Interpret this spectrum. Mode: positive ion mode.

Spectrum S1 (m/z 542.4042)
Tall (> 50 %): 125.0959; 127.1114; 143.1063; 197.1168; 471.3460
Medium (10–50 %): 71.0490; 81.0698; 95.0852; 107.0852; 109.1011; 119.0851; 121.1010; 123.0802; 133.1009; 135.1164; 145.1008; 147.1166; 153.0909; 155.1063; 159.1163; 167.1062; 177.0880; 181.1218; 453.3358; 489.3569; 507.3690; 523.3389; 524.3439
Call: Best ion formula, uncertain: C30H56NO7+. This ion alone may not settle the call. RT 5.8 min.
Fragment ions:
489.3569: C30H49O5+ (loss of 2 H2O + NH3)
471.3460: C30H47O4+ (loss of H9NO3)
453.3358: C30H45O3+ (loss of H11NO4)
197.1168: C11H17O3+
181.1218: C11H17O2+
167.1062: C10H15O2+
159.1163: C12H15+
155.1063: C9H15O2+
153.0909: C9H13O2+
147.1166: C11H15+
145.1008: C11H13+
143.1063: C8H15O2+
135.1164: C10H15+
133.1009: C10H13+
127.1114: C8H15O+
125.0959: C8H13O+
123.0802: C8H11O+
119.0851: C9H11+
109.1011: C8H13+
107.0852: C8H11+
95.0852: C7H11+
81.0698: C6H9+
71.0490: C4H7O+

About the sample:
Sample origin: Alternaria
Acquired on: Q Exactive
Time: 3 weeks
Method: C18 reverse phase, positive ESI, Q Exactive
Material: fungal culture extract
Extract: ethyl acetate
Project: Chemical and Genetic Fungal Diversity
Keywords: LCMS, ALTERNARIA
